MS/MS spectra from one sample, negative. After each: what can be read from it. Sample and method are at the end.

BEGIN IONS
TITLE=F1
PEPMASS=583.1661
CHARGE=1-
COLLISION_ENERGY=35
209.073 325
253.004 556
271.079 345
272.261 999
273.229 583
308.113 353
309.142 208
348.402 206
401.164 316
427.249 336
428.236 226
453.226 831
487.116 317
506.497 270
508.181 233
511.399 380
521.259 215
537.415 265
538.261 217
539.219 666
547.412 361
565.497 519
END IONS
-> Best ion formula, uncertain: C26H31O15-. This scan alone may not settle the call. Much of the strong signal is not assigned to this ion. Retention time: 53.5 min.

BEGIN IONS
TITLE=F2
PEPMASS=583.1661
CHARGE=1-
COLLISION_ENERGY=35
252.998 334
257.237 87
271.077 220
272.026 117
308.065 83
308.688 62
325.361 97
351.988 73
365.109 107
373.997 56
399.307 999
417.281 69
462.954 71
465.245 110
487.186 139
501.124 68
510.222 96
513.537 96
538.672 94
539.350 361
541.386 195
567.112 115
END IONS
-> Best ion formula, uncertain: C26H31O15-. Much of the strong signal is not assigned to this ion. Retention time: 53.5 min.

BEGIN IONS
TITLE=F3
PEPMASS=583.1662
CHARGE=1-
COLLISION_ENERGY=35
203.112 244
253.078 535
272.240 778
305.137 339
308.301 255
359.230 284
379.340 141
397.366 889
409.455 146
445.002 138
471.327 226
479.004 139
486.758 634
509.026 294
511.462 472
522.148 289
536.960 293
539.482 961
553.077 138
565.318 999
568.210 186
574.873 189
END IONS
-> Best ion formula, uncertain: C26H31O15-. This scan alone may not settle the call. Much of the strong signal is not assigned to this ion. Retention time: 53.6 min.

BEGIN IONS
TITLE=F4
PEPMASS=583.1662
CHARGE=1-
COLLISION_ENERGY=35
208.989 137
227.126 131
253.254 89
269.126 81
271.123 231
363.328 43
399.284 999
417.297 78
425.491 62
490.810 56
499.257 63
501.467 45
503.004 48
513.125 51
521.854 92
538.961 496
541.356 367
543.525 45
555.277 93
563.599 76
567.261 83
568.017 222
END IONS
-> Best ion formula, uncertain: C26H31O15-. This scan alone may not settle the call. Much of the strong signal is not assigned to this ion. Retention time: 53.6 min.

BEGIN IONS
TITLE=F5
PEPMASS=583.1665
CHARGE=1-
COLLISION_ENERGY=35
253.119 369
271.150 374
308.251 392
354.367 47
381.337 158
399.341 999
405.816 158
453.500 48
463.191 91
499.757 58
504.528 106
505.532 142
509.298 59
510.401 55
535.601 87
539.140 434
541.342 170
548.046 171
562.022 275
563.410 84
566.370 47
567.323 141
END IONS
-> Best ion formula, uncertain: C26H31O15-. This scan alone may not settle the call. Much of the strong signal is not assigned to this ion. Retention time: 53.6 min.

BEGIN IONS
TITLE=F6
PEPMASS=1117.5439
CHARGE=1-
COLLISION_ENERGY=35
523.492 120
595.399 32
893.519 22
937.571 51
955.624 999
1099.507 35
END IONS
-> Best ion formula, uncertain: C54H85O24-. This scan alone may not settle the call. Much of the strong signal is not assigned to this ion. Retention time: 53.7 min.

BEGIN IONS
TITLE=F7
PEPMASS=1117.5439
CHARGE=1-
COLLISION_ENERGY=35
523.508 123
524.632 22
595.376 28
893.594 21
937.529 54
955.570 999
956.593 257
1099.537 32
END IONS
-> Best ion formula, uncertain: C54H85O24-. This scan alone may not settle the call. Retention time: 53.7 min.

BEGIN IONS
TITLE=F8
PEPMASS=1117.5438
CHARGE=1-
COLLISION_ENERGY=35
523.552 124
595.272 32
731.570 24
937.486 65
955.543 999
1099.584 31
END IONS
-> Best ion formula, uncertain: C54H85O24-. This scan alone may not settle the call. Confidence 0.88. Retention time: 53.7 min.
Candidates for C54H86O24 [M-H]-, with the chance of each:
CC1(C)CCC2(C(=O)OC3OC(COC4OC(CO)C(O)C(O)C4O)C(O)C(O)C3O)CCC3(C)C(=CCC4C5(C)CCC(OC6OC(C(=O)O)C(O)C(O)C6OC6OC(CO)C(O)C(O)C6O)C(C)(C)C5CCC43C)C2C1, p=8%
Escin V, CC(=O)OC1C(OC(=O)C(C)C)C(C)(C)CC2C3=CCC4C5(C)CCC(OC6OC(C(=O)O)C(OC7OC(CO)C(O)C(O)C7O)C(O)C6OC6OC(CO)C(O)C(O)C6O)C(C)(CO)C5CCC4(C)C3(C)CC(O)C21CO, p=5%
COC(=O)C1OC(OC2CCC3(C)C(CCC4(C)C3CC=C3C5CC(C)(C)CCC5(C(=O)OC5OC(CO)C(O)C(O)C5O)CCC34C)C2(C)CO)C(OC2OC(CO)C(O)C(O)C2OC2OCC(O)C(O)C2O)C(O)C1O, p=3%
something else, p=84%
Peak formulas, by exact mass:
937.486: C41H77O23- (C13H8O lost)

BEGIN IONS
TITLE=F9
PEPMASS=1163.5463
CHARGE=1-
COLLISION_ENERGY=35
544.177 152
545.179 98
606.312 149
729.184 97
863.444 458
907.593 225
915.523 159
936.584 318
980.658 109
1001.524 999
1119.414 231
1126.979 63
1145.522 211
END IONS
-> Best ion formula, uncertain: C55H87O26-. This ion alone may not settle the call. Retention time: 53.7 min.

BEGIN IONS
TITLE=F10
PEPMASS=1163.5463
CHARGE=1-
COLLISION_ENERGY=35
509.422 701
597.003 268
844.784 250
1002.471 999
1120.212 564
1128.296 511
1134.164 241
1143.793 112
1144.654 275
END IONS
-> Best ion formula, uncertain: C55H87O26-. This ion alone may not settle the call. Much of the strong signal is not assigned to this ion. Retention time: 53.7 min.

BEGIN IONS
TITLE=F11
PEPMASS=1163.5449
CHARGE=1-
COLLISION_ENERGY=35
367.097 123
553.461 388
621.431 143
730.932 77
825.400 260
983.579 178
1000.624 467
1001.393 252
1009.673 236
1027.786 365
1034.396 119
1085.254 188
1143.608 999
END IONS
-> Best ion formula, uncertain: C55H87O26-. This ion alone may not settle the call. Much of the strong signal is not assigned to this ion. Retention time: 53.7 min.

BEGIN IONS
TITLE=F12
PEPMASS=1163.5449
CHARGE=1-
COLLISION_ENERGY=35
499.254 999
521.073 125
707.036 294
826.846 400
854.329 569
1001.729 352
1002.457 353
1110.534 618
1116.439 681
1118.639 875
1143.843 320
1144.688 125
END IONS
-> Best ion formula, uncertain: C55H87O26-. This ion alone may not settle the call. Much of the strong signal is not assigned to this ion. Retention time: 53.8 min.

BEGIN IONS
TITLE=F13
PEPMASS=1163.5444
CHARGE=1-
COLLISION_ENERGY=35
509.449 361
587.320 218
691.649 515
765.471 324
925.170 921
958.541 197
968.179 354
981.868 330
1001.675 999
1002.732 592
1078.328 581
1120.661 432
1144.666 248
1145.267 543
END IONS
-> Best ion formula, uncertain: C55H87O26-. This ion alone may not settle the call. Much of the strong signal is not assigned to this ion. Retention time: 53.8 min.

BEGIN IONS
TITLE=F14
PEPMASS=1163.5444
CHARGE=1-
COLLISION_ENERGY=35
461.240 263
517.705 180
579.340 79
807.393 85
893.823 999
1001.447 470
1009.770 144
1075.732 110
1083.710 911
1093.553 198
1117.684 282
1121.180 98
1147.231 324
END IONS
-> Best ion formula, uncertain: C55H87O26-. This ion alone may not settle the call. Much of the strong signal is not assigned to this ion. Retention time: 53.8 min.

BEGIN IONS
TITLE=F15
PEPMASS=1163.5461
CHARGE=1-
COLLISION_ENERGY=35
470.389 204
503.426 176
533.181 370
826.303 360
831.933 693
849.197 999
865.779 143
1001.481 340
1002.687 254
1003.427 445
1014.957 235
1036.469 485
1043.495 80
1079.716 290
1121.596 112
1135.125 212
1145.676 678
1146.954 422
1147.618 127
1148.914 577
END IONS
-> Best ion formula, uncertain: C55H87O26-. This ion alone may not settle the call. Much of the strong signal is not assigned to this ion. Retention time: 53.8 min.

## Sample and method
Listed for the study as a whole: Petroselinum crispum, blank sample
Instrument: LTQ-FT (Thermo Fisher Scientific)
Sample metadata: cultivar: Paramount; tissue: root; organism: Petroselinum crispum; treatment: cultivation shelf grown, 34S labeled
Project: LC-MS analysis of parsley
Accession: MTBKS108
